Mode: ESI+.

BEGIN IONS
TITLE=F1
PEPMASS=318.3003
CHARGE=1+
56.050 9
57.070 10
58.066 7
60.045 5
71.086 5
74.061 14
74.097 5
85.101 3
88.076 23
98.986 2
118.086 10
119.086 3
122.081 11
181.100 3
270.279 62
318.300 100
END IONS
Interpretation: Main product ions: 270.279 C17H36NO+, 88.076 C4H10NO+. Tentatively N,N-bis(2-hydroxyethyl)tetradecan-1-amine oxide, CCCCCCCCCCCCCC[N+]([O-])(CCO)CCO or a related isomer (C18H39NO3, [M+H]+). Class: Organonitrogen compounds. Confidence 0.67. Retention 496 s.
Ranked candidates for C18H39NO3 [M+H]+: N,N-bis(2-hydroxyethyl)tetradecan-1-amine oxide, CCCCCCCCCCCCCC[N+]([O-])(CCO)CCO (0.67); none of these (0.33)

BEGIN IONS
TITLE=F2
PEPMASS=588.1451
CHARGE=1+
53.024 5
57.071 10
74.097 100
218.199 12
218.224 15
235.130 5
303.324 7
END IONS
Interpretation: Low-mass fragments fit 74.097 C4H12N+, 57.071 C4H9+. Retention 537 s.

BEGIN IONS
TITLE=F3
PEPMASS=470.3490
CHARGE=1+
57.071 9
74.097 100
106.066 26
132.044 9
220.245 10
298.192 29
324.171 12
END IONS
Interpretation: Low-mass fragments fit 106.066 C7H8N+, 74.097 C4H12N+. Retention 556 s.

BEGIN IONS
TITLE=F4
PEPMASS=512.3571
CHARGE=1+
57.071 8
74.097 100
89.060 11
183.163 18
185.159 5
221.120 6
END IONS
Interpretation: Low-mass fragments fit 89.060 C4H9O2+, 74.097 C4H12N+, 57.071 C4H9+. Ranked ion formulas (unconfirmed): C28H50NO7+ 0.15. Retention 594 s.

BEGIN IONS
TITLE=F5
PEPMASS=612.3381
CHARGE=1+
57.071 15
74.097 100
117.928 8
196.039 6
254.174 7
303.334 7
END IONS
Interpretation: Low-mass fragments fit 74.097 C4H12N+, 57.071 C4H9+. Retention 610 s.

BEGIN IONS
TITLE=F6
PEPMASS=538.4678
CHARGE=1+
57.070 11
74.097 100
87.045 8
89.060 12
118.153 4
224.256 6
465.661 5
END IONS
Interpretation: Low-mass fragments fit 89.060 C4H9O2+, 87.045 C4H7O2+, 74.097 C4H12N+, 57.070 C4H9+. Retention 668 s.

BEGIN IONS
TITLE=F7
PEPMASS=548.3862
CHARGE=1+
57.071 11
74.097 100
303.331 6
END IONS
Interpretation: Low-mass fragments fit 74.097 C4H12N+. Ranked ion formulas (unconfirmed): C32H55NO4P+ 0.21. Retention 670 s.

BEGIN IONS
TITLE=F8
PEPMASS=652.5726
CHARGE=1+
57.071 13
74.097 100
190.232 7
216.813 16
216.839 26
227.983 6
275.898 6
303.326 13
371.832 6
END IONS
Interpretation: Low-mass fragments fit 74.097 C4H12N+, 57.071 C4H9+. Retention 715 s.

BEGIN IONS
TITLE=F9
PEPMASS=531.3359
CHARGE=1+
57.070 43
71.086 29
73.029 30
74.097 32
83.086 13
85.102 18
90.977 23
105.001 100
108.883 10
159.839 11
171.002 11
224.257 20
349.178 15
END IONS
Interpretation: Low-mass fragments fit 85.102 C6H13+, 74.097 C4H12N+, 73.029 C3H5O2+, 71.086 C5H11+, 57.070 C4H9+. Retention 747 s.

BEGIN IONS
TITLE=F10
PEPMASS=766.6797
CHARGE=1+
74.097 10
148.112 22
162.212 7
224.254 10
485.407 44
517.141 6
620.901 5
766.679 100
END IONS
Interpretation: Low-mass fragments fit 148.112 C10H14N+, 74.097 C4H12N+. Retention 807 s.

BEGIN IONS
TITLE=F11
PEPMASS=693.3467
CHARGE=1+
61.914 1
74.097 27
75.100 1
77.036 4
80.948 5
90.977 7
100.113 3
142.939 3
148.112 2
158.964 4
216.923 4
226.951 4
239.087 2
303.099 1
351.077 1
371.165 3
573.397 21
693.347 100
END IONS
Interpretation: Low-mass fragments fit 148.112 C10H14N+, 100.113 C6H14N+, 74.097 C4H12N+. Retention 807 s.

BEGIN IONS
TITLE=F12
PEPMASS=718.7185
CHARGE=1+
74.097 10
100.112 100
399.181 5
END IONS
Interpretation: Low-mass fragments fit 100.112 C6H14N+, 74.097 C4H12N+. Ranked ion formulas (unconfirmed): C46H92N3O2+ 0.31. Retention 827 s.

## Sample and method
Source given for the study: environmental samples
MS platform: Q Exactive HF
Preparation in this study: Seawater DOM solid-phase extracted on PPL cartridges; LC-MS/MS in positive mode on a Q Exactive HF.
Setting: ocean cast 12
Material: seawater dissolved organic matter
Extract: PPL solid-phase extraction
Method: LC-MS/MS positive mode, Q Exactive HF
Data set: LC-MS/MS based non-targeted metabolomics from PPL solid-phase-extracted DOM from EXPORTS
